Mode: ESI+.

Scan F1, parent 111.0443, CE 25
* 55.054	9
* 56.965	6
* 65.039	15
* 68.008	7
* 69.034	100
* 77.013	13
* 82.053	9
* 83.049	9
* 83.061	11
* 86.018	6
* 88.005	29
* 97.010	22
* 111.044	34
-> Fragment formulas: 69.034 C4H5O+, 65.039 C5H5+, 55.054 C4H7+. Ion C6H7O2+, likely [M+H]+ of C6H6O2; structure open. Confidence 0.78.
Structure candidates for C6H6O2 [M+H]+, most likely first: 2-Acetylfuran, CC(=O)c1ccco1 (18%) | 2-oxabicyclo[2.2.1]hept-5-en-3-one, O=C1OC2C=CC1C2 (12%) | Resorcinol, Oc1cccc(O)c1 (6%) | 1-(furan-3-yl)ethanone, CC(=O)c1ccoc1 (6%) | none of these (58%)

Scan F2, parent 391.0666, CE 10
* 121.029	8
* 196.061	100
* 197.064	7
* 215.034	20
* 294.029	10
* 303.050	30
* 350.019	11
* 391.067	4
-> Neutral losses: C6H8O6 to 215.034.

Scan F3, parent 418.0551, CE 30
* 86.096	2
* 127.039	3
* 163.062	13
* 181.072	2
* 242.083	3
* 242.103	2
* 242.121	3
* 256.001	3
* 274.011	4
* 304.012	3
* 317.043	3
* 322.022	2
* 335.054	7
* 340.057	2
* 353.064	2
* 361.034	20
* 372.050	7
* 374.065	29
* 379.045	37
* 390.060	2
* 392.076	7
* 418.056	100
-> Neutral losses: CO2 to 374.065, CH2O2 to 372.050. Low-mass fragments fit 127.039 C6H7O3+.

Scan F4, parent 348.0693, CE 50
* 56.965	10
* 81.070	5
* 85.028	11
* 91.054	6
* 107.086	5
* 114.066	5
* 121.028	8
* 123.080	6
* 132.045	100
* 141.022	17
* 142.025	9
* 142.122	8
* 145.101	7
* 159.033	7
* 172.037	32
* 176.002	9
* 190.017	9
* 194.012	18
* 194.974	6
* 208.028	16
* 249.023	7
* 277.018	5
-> Ion C14H15NNaO8+, likely [M+Na]+ of C14H15NO8; structure open. A better scan would help confirm this. Confidence 0.86.

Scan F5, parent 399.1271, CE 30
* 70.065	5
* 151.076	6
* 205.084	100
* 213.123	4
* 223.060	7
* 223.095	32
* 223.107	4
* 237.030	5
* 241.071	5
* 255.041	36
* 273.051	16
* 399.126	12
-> Best ion formula, uncertain: C16H24NaO10+. A better scan would help confirm this. Confidence 0.73.

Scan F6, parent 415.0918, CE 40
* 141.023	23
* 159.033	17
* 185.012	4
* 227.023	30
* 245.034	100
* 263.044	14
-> Likely metal adduct ion. Confidence 0.73.

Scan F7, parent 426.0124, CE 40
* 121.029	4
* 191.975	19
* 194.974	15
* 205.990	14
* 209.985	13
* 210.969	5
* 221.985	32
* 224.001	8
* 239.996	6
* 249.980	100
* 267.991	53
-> Likely iron adduct ion: FeC15H16NO10+. Confidence 0.53.

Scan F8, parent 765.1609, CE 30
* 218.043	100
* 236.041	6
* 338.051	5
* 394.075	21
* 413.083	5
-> Ion C30H34N2NaO20+, likely [2M+Na]+ of C15H17NO10; structure open. Another ion of the same compound would help confirm this. Confidence 0.84.

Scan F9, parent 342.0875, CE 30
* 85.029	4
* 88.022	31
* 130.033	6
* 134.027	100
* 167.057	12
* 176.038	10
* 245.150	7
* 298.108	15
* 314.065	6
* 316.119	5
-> Tentative formulas, best first: C12H16N5O5S+ 0.14. Low-mass fragments fit 167.057 C6H7N4O2+.

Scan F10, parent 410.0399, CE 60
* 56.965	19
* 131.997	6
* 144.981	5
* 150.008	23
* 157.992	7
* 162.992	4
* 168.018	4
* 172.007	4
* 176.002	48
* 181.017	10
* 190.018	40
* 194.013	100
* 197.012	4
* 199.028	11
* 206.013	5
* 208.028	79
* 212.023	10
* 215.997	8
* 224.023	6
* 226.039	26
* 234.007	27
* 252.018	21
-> Likely calcium adduct ion: CaC15H16NO10+. Confidence 0.60.

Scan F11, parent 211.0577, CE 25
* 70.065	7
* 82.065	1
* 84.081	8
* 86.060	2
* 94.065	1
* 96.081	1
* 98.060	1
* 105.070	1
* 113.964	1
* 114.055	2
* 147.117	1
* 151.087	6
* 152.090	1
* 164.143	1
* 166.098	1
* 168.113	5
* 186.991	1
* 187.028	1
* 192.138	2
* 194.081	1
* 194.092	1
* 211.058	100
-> No confident match or formula.

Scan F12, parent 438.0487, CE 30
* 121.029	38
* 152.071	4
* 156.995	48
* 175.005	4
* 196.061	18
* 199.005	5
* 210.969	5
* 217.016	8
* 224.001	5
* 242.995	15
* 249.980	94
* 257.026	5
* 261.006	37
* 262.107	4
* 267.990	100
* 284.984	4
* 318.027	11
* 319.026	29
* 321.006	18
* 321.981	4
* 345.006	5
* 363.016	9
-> Unassigned.

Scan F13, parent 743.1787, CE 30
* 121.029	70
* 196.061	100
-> Ion C30H35N2O20+, likely [2M+H]+ of C15H17NO10; structure open. Another ion of the same compound would help confirm this. Confidence 0.87.

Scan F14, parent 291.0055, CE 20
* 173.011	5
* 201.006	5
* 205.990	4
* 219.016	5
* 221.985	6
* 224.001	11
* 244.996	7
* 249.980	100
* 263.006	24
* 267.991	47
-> Likely inorganic or metal-containing ion. A better scan would help confirm this. Confidence 0.78.

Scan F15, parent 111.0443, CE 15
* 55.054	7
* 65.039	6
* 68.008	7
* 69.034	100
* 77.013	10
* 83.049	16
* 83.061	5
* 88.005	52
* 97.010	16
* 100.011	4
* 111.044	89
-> Ion C6H7O2+, likely [M+H]+ of C6H6O2; structure open. Confidence 0.78.
Structure candidates for C6H6O2 [M+H]+, most likely first: 2-Acetylfuran, CC(=O)c1ccco1 (18%) | 2-oxabicyclo[2.2.1]hept-5-en-3-one, O=C1OC2C=CC1C2 (12%) | Resorcinol, Oc1cccc(O)c1 (6%) | 1-(furan-3-yl)ethanone, CC(=O)c1ccoc1 (6%) | none of these (58%)

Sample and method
Organism listed for the study: Homo sapiens
Data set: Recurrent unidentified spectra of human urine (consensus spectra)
